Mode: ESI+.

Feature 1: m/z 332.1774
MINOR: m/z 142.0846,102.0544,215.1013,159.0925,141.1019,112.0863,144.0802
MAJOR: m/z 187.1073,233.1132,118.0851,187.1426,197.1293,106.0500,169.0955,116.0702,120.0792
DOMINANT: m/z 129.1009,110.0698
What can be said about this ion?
C14H26N3O6+; most likely C14H25N3O6 as [M+H]+. No structure assigned. RT = 2.1 min.
Ranked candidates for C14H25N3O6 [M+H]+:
  Asp-Val-Val, CC(C)C(NC(=O)C(NC(=O)C(N)CC(=O)O)C(C)C)C(=O)O 0.10
  something else 0.90
Fragment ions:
  233.1132 C9H17N2O5+ loss of C5H9NO
  215.1013 C9H15N2O4+
  197.1293 C10H17N2O2+
  187.1426 C9H19N2O2+
  187.1073 C8H15N2O3+
  169.0955 C8H13N2O2+
  159.0925 C10H11N2+
  144.0802 C10H10N+
  142.0846 C7H12NO2+
  141.1019 C7H13N2O+
  118.0851 C5H12NO2+
  116.0702 C5H10NO2+
  112.0863 C5H10N3+
  110.0698 C5H8N3+
  106.0500 C3H8NO3+
  102.0544 C4H8NO2+

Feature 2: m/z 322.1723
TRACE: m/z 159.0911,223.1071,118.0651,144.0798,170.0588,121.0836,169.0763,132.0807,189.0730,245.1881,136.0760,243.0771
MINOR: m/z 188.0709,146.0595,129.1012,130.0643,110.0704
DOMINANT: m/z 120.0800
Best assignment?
No formula scored well. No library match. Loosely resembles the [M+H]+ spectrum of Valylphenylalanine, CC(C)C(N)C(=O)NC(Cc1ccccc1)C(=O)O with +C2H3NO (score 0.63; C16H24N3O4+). RT = 2.3 min

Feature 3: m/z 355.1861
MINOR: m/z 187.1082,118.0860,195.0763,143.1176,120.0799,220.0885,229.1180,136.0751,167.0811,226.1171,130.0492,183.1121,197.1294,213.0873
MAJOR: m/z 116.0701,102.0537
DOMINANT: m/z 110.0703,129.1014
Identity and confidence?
Fragments with one fitting formula: 118.0860 C5H12NO2+, 116.0701 C5H10NO2+, 102.0537 C4H8NO2+. No formula scored well. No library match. RT = 2.5 min

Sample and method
Source: Photorhabdus or Xenorhabdus
MS platform: impact
Preparation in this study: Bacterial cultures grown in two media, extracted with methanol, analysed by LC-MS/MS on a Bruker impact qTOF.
Material: bacterial culture extract
Extract: methanol
Method: Bruker impact qTOF LC-MS/MS
Project: PhotoXeno Thai screen
Accession: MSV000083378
